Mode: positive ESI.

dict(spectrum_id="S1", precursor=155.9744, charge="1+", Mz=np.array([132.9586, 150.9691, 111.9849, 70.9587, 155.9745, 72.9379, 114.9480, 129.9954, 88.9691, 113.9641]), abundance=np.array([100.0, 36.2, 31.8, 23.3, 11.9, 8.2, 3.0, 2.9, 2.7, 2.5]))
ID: Reads as inorganic or metal-containing ion. Retention 1 s.

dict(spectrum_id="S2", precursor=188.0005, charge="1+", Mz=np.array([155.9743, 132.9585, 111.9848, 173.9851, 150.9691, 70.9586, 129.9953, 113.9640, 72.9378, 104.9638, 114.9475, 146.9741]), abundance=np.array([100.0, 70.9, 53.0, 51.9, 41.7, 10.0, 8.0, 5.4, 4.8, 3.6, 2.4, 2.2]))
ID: Reads as inorganic or metal-containing ion. Retention 1 s.

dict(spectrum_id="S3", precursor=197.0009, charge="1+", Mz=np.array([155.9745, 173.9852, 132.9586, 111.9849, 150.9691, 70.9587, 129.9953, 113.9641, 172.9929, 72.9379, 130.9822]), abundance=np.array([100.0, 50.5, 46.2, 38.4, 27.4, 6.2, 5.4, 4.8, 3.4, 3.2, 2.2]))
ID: Reads as inorganic or metal-containing ion. Retention 1 s.

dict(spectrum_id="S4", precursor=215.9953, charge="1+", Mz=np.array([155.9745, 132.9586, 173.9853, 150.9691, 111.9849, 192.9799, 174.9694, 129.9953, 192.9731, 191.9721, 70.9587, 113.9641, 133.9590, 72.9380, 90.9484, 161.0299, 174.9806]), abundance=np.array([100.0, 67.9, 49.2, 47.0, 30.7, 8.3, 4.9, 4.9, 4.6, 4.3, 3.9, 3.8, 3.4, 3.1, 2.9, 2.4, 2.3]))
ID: Reads as inorganic or metal-containing ion. Retention 1 s.

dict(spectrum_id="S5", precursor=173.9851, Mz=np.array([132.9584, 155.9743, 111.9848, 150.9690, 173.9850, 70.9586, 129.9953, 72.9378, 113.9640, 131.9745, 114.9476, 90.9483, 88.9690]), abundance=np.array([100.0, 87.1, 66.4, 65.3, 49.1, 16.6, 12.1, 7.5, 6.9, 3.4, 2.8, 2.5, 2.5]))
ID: Reads as inorganic or metal-containing ion. Retention 2 s.

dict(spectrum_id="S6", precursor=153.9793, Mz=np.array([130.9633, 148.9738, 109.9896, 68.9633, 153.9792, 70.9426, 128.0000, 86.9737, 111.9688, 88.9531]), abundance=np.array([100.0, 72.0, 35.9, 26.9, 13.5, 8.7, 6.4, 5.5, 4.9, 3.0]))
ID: Reads as inorganic or metal-containing ion. Retention 2 s.

dict(spectrum_id="S7", precursor=279.1594, Mz=np.array([149.0236, 57.0708, 219.0574, 201.0469, 167.0341, 79.0550, 104.9928, 71.0863]), abundance=np.array([100.0, 14.7, 11.3, 6.2, 4.7, 2.6, 2.3, 2.1]), ann=["C8H5O3+", "C4H9+", "", "", "C8H7O4+", "", "", ""])
ID: [M+H]+ of C16H22O4; probably Dibutyl phthalate, CCCCOC(=O)c1ccccc1C(=O)OCCCC or a near isomer. Likely class: Benzene and substituted derivatives. Retention 3 s.
Chance of each structure for C16H22O4 [M+H]+: Dibutyl phthalate, CCCCOC(=O)c1ccccc1C(=O)OCCCC (0.82); Diisobutyl phthalate, CC(C)COC(=O)c1ccccc1C(=O)OCC(C)C (0.06); other (0.12)

dict(spectrum_id="S8", precursor=217.1074, Mz=np.array([155.0705, 217.1074, 173.0812, 111.0445, 89.0604, 101.0602, 83.0499, 199.0968, 129.0549, 55.0551, 127.0756, 129.0701, 85.0654, 83.0863, 89.0240, 174.9890, 87.0448, 132.9585]), abundance=np.array([100.0, 85.1, 76.3, 59.2, 13.0, 12.1, 11.9, 11.2, 10.1, 5.7, 4.0, 3.9, 3.1, 3.0, 2.5, 2.3, 2.3, 2.2]), ann=["C8H11O3+ loss of C2H6O2", "C10H17O5+ (precursor)", "C8H13O4+ loss of C2H4O", "C6H7O2+", "C4H9O2+", "C5H9O2+", "C5H7O+", "C10H15O4+ loss of H2O", "C6H9O3+ loss of C4H8O2", "C4H7+", "C7H11O2+ loss of C3H6O3", "", "", "", "", "", "", ""])
ID: [M+H]+ of C10H16O5; best candidate, uncertain: Lactone G (AA-DEG), O=C1CCCCC(=O)OCCOCCO1. Retention 3 s.
Chance of each structure for C10H16O5 [M+H]+: Lactone G (AA-DEG), O=C1CCCCC(=O)OCCOCCO1 (0.62); other (0.38)

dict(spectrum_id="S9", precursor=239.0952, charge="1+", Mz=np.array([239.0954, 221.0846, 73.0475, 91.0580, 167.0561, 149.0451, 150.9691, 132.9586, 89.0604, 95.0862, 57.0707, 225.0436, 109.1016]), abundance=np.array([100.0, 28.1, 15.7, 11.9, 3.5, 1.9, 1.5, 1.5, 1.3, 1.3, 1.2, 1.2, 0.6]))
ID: Reads as siloxane background ion. Retention 4 s.

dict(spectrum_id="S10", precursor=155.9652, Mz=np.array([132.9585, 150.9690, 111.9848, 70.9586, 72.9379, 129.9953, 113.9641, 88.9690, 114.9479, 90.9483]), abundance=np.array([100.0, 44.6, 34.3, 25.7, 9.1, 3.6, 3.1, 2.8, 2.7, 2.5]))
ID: Reads as inorganic or metal-containing ion. Retention 4 s.

dict(spectrum_id="S11", precursor=304.2486, Mz=np.array([111.1173, 69.0706, 199.1696, 70.0883, 161.0054, 263.9890, 63.9059, 53.0581]), abundance=np.array([100.0, 39.1, 16.4, 3.7, 3.7, 3.5, 3.2, 3.1]), ann=["C8H15+", "C5H9+", "C12H23O2+", "", "", "", "", ""])
ID: [M+NH4]+ of C16H30O4, probably 2,2,4-Trimethyl-1,3-pentadienol diisobutyrate, CC(C)C(=O)OCC(C)(C)C(OC(=O)C(C)C)C(C)C. Likely class: Carboxylic acids and derivatives. Retention 4 s.
Chance of each structure for C16H30O4 [M+NH4]+: 2,2,4-Trimethyl-1,3-pentadienol diisobutyrate, CC(C)C(=O)OCC(C)(C)C(OC(=O)C(C)C)C(C)C (0.89); other (0.11)

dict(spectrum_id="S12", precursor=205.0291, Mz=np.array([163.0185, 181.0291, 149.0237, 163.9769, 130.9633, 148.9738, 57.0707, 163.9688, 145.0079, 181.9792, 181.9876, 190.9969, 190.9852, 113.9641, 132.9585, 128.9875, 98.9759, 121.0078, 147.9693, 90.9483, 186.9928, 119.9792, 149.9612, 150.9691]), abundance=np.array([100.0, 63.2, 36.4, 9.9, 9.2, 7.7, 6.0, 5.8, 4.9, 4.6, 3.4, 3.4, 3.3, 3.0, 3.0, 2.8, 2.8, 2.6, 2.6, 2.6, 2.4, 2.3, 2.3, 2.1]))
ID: Precursor loses C2H2O to 163.0185. Small ions: 57.0707 C4H9+. No formula scored well. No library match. Retention 5 s.

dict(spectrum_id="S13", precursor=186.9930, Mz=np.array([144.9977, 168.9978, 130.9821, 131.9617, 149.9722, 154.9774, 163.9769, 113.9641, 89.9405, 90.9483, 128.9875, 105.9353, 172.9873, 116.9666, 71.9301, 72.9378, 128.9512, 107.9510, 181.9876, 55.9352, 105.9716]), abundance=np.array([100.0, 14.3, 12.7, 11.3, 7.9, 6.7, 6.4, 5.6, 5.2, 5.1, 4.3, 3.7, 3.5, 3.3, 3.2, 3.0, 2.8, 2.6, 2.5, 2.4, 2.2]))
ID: Reads as inorganic or metal-containing ion. Retention 5 s.

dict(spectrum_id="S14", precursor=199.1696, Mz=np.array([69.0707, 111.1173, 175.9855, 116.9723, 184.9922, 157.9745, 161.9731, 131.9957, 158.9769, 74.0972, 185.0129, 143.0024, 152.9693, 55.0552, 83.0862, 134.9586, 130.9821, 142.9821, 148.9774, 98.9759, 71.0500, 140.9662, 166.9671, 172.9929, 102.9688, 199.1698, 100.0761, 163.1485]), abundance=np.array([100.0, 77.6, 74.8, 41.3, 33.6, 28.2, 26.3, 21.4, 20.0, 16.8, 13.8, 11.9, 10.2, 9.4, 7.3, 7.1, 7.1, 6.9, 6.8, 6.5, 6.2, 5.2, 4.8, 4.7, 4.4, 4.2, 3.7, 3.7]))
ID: Likely formula C12H22O2 ([M+H]+, ion C12H23O2+). Much of the strong signal is not assigned to this ion. Retention 5 s.

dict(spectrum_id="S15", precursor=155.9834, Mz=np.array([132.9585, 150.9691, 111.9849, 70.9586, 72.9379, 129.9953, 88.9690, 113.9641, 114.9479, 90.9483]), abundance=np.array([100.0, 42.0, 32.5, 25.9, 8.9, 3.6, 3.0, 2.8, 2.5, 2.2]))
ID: Reads as inorganic or metal-containing ion. Retention 6 s.

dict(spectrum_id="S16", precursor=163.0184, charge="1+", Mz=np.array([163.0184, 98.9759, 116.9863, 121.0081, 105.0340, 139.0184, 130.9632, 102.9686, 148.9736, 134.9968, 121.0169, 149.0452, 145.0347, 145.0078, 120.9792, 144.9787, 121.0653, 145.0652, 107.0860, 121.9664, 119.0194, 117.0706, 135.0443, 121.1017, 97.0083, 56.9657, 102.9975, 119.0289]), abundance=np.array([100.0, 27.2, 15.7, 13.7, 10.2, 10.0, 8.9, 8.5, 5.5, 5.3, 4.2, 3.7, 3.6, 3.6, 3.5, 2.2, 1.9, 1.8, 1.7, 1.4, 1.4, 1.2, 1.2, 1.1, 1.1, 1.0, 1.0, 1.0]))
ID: Likely calcium adduct ion: CaC6H7N2O+. Retention 6 s.

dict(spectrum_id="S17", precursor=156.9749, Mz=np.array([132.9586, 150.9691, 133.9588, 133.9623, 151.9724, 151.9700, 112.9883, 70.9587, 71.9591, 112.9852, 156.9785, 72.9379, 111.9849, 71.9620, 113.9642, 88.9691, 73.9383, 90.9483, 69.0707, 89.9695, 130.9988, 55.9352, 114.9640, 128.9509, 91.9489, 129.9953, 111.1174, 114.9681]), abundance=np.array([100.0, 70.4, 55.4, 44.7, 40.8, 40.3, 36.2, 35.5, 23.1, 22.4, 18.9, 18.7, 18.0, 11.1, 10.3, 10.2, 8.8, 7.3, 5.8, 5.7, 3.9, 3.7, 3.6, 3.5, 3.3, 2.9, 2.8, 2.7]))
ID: Reads as inorganic or metal-containing ion. Retention 6 s.

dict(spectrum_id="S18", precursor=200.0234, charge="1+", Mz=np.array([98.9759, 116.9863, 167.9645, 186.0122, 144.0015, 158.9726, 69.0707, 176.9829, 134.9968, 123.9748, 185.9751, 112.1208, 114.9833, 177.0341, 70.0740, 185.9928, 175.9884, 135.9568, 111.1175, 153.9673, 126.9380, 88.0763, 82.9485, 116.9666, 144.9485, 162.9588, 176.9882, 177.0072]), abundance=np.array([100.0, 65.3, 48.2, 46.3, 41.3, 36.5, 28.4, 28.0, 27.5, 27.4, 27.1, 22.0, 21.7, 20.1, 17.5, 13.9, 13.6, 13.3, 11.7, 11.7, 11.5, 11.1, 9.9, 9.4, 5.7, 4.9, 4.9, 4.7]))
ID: No formula scored well. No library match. Retention 6 s.

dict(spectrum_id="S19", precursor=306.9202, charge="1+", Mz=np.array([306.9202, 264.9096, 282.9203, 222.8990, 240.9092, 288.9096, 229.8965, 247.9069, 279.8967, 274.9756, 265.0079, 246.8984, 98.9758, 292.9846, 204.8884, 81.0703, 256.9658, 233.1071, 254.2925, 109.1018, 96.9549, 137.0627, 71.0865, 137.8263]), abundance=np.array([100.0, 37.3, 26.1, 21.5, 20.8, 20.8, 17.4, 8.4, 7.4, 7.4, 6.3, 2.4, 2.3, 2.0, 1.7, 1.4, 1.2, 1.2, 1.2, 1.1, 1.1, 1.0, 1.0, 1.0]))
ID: Reads as inorganic or metal-containing ion. Retention 7 s.

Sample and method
Instrument: Q Exactive
Sample: run type: blank
Data set: Tiny Earth JGI strains Batch 1
Tags: Tiny Earth, JGI, Antibiotic Discovery
